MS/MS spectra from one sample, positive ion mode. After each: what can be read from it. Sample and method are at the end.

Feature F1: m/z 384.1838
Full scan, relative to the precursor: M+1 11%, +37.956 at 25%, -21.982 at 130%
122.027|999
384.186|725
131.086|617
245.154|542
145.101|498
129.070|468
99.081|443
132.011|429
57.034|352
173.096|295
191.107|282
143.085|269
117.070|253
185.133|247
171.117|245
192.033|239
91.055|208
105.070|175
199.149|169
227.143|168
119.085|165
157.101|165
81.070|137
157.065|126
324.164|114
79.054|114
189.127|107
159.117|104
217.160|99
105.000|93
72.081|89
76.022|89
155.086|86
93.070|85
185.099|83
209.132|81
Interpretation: Fragments with one fitting formula: 171.117 C13H15+, 159.117 C12H15+, 157.101 C12H13+, 155.086 C12H11+, 145.101 C11H13+, 143.085 C11H11+, 131.086 C10H11+, 129.070 C10H9+, 119.085 C9H11+, 117.070 C9H9+, 105.070 C8H9+, 99.081 C6H11O+, 93.070 C7H9+, 91.055 C7H7+, 81.070 C6H9+, 79.054 C6H7+, 72.081 C4H10N+, 57.034 C3H5O+. No formula scored well. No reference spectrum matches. Elutes at 10.5 min. CE 32.

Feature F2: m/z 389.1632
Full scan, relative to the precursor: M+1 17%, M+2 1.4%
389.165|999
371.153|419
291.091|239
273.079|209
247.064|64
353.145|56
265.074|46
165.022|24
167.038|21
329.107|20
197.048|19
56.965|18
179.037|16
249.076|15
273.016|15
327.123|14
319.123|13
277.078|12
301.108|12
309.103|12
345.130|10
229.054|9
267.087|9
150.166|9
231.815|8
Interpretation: Reads as metal adduct ion. Elutes at 10.5 min. CE 32.

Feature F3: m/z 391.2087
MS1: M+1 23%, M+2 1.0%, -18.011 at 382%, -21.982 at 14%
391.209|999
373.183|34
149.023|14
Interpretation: Ion formula probably C20H32NaO6+. This ion alone may not settle the call. Elutes at 10.5 min. CE 32.

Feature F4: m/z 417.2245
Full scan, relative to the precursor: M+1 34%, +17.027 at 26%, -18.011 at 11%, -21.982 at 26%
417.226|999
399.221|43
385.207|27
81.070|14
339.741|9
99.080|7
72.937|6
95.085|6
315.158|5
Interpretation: Ion formula probably C22H34NaO6+. Elutes at 10.5 min. CE 32.

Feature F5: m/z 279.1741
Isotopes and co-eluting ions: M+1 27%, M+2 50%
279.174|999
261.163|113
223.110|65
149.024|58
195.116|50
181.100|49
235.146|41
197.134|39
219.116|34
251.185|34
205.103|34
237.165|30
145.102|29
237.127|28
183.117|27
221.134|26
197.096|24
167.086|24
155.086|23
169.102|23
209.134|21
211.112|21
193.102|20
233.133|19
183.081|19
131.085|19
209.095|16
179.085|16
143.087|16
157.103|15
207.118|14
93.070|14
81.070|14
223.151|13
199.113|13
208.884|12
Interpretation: The ion is C20H23O+. This ion alone may not settle the call. Elutes at 10.5 min. CE 32.

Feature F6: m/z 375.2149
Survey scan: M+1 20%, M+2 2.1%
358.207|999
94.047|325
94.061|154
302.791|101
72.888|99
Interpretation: The ion is C20H32NaO5+. A better scan would help confirm this. Much of the strong signal is not assigned to this ion. Elutes at 10.5 min. CE 32.

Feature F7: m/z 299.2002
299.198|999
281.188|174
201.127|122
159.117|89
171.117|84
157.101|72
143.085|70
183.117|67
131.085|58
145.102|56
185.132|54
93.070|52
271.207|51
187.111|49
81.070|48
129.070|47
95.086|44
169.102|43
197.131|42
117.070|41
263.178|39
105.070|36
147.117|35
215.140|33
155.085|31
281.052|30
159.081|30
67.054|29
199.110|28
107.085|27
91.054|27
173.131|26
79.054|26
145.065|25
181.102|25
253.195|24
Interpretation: Fragments with one fitting formula: 171.117 C13H15+, 169.102 C13H13+, 159.117 C12H15+, 157.101 C12H13+, 155.085 C12H11+, 147.117 C11H15+, 131.085 C10H11+, 129.070 C10H9+, 117.070 C9H9+, 107.085 C8H11+, 105.070 C8H9+, 95.086 C7H11+, 93.070 C7H9+, 91.054 C7H7+, 81.070 C6H9+, 79.054 C6H7+, 67.054 C5H7+. No formula scored well. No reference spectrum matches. The spectrum may be mixed. Elutes at 10.5 min. CE 32.

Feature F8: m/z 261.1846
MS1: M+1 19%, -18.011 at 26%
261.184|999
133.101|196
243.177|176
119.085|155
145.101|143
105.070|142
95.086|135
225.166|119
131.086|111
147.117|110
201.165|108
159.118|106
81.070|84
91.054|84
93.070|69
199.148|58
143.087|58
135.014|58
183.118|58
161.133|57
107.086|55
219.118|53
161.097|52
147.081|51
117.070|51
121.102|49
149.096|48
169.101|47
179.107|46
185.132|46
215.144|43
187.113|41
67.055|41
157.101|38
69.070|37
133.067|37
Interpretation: Fragments with one fitting formula: 157.101 C12H13+, 149.096 C10H13O+, 147.117 C11H15+, 145.101 C11H13+, 133.101 C10H13+, 131.086 C10H11+, 119.085 C9H11+, 117.070 C9H9+, 105.070 C8H9+, 95.086 C7H11+, 93.070 C7H9+, 91.054 C7H7+, 81.070 C6H9+, 69.070 C5H9+, 67.055 C5H7+. No formula scored well. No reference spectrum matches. Elutes at 10.5 min. CE 32.

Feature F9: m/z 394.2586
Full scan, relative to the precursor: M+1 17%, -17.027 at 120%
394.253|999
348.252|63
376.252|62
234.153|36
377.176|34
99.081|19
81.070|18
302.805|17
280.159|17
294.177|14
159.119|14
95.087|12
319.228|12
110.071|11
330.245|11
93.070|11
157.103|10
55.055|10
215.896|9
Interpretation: Precursor loses C2H5NO2 to 319.228. Fragments with one fitting formula: 110.071 C5H8N3+, 99.081 C6H11O+, 93.070 C7H9+, 81.070 C6H9+, 55.055 C4H7+. No formula scored well. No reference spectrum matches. Elutes at 10.5 min. CE 32.

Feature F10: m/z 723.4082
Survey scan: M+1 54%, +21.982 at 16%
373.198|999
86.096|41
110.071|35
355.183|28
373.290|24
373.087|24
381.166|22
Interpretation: Ion formula probably C40H60NaO10+. Elutes at 10.5 min. CE 32.
Assigned peaks: 373.198 C20H30NaO5+

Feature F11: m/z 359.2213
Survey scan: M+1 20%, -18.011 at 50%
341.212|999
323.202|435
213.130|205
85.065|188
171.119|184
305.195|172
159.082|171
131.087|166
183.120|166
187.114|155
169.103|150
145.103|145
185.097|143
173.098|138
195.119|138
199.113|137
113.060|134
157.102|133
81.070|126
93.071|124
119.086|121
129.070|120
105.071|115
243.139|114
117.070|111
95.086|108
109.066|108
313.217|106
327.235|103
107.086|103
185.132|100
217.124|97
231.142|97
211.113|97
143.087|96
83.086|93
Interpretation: Fragments with one fitting formula: 129.070 C10H9+, 117.070 C9H9+, 113.060 C6H9O2+, 107.086 C8H11+, 95.086 C7H11+, 93.071 C7H9+, 85.065 C5H9O+, 83.086 C6H11+, 81.070 C6H9+. No formula scored well. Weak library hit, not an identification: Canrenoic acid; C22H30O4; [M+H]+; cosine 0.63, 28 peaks. Elutes at 10.5 min. CE 32.

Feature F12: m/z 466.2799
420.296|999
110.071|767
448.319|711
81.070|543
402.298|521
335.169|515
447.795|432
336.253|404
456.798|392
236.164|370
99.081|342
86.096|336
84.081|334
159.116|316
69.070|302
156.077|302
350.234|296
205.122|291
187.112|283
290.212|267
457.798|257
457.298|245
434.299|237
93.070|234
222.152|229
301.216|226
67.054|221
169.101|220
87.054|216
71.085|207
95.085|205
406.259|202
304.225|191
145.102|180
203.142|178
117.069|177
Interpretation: C25H40NO7+; most likely C25H39NO7 as [M+H]+. No structure assigned. A better scan would help confirm this. The spectrum may be mixed. Elutes at 10.5 min. CE 32.
Assigned peaks: 67.054 C5H7+; 69.070 C5H9+; 71.085 C5H11+; 81.070 C6H9+; 84.081 C5H10N+; 86.096 C5H12N+; 93.070 C7H9+; 95.085 C7H11+; 99.081 C6H11O+; 117.069 C9H9+; 145.102 C11H13+; 159.116 C12H15+; 169.101 C13H13+; 187.112 C13H15O+; 203.142 C14H19O+; 205.122 C13H17O2+; 236.164 C14H22NO2+; 290.212 C18H28NO2+; 301.216 C20H29O2+; 336.253 C20H34NO3+; 350.234 C20H32NO4+; 406.259 C23H36NO5+

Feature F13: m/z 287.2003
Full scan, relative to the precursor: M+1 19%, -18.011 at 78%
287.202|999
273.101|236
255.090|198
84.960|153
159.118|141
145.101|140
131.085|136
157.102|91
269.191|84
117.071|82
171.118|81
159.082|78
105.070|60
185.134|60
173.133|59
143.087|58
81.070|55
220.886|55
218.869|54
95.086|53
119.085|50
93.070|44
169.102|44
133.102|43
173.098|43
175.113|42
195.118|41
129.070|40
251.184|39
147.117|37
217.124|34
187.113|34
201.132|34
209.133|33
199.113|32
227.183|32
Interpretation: The ion is C19H27O2+. A better scan would help confirm this. Elutes at 10.5 min. CE 32.

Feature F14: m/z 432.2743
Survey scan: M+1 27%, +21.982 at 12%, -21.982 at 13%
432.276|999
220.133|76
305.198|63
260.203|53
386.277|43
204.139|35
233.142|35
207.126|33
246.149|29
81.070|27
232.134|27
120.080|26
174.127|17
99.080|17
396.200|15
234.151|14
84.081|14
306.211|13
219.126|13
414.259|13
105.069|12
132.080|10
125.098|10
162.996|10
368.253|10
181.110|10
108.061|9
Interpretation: Ion formula probably C25H38NO5+. Elutes at 10.5 min. CE 32.
Assigned peaks: 81.070 C6H9+; 84.081 C5H10N+; 99.080 C6H11O+; 120.080 C8H10N+; 132.080 C9H10N+; 174.127 C12H16N+; 181.110 C10H15NO2+•; 204.139 C13H18NO+; 207.126 C12H17NO2+•; 219.126 C13H17NO2+•; 220.133 C13H18NO2+; 232.134 C14H18NO2+; 233.142 C14H19NO2+•; 246.149 C15H20NO2+; 305.198 C18H27NO3+•; 432.276 precursor

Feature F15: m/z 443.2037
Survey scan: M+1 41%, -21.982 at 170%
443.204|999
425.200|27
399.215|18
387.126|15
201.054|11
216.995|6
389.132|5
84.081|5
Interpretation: Precursor loses CO2 to 399.215. Fragments with one fitting formula: 84.081 C5H10N+. No formula scored well. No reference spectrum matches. Elutes at 10.5 min. CE 32.

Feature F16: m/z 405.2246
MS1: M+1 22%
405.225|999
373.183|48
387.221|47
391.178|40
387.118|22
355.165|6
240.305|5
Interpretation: Ion formula probably C21H34NaO6+. A better scan would help confirm this. Elutes at 10.5 min. CE 32.

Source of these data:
Sample origin: Homo sapiens
MS platform: Thermo Q Exactive HF-X Orbitrap
Birth outcome: Not-live birth
Material: seminal plasma
Clinical group: low semen quality
This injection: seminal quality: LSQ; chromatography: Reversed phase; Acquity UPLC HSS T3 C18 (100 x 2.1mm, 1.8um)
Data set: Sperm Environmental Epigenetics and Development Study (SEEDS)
